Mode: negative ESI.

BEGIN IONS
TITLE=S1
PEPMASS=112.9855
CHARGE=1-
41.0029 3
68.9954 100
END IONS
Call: Tentatively Trifluoroacetic acid, O=C(O)C(F)(F)F or a related isomer (C2HF3O2, [M-H]-). Likely class: Carboxylic acids and derivatives. Confidence 0.52. Observed at 0.8 min. CE 35.
Ranked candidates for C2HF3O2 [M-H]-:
  Trifluoroacetic acid, O=C(O)C(F)(F)F, p=0.49
  none of these, p=0.51

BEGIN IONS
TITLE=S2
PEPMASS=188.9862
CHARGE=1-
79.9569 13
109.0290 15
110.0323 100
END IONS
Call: C6H5O5S-; most likely C6H6O5S as [M-H]-. No structure assigned. Much of the strong signal is not assigned to this ion. Observed at 0.8 min. CE 35.

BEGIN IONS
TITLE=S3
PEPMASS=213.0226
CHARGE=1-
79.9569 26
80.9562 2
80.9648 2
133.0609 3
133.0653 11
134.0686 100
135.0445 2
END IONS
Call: The ion is C9H9O4S-. A better scan would help confirm this. Much of the strong signal is not assigned to this ion. Observed at 0.8 min. CE 35.

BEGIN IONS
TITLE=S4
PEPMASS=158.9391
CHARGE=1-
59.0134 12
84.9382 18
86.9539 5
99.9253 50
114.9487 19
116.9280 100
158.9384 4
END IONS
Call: Reads as inorganic or metal-containing ion. Confidence 0.80. Observed at 0.8 min. CE 35.

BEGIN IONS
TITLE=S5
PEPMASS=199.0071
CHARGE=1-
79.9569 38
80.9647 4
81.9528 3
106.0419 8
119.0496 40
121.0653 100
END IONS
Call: C8H7O4S-; most likely C8H8O4S as [M-H]-. No structure assigned. Much of the strong signal is not assigned to this ion. Observed at 0.8 min. CE 35.

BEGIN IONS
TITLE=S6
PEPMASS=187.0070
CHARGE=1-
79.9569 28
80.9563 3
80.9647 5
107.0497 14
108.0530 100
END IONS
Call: The ion is C7H7O4S-. Much of the strong signal is not assigned to this ion. Observed at 0.9 min. CE 35.

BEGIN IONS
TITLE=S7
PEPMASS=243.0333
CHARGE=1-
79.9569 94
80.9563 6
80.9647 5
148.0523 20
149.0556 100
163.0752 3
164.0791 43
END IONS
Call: C10H11O5S-; most likely C10H12O5S as [M-H]-. No structure assigned. Much of the strong signal is not assigned to this ion. Observed at 0.9 min. CE 35.

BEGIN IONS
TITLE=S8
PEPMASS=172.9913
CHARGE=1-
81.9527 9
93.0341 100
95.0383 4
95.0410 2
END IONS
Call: Likely Phenylsulfate, O=S(=O)(O)Oc1ccccc1 (C6H6O4S, [M-H]-). A better scan would help confirm this. Confidence 0.84. Observed at 0.9 min. CE 35.
Ranked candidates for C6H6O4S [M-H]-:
  Phenylsulfate, O=S(=O)(O)Oc1ccccc1, p=0.84
  none of these, p=0.16

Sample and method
Organism: Homo sapiens
Instrument: Thermo Orbitrap Fusion Lumos Tribrid
Preparation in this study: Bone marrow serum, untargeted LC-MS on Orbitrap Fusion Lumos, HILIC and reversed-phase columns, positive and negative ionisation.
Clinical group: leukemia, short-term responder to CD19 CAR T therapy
Material: bone marrow serum
Method: HILIC negative
Time: day 28 after CAR T infusion
Treatment: CD19 CAR T cell therapy
Data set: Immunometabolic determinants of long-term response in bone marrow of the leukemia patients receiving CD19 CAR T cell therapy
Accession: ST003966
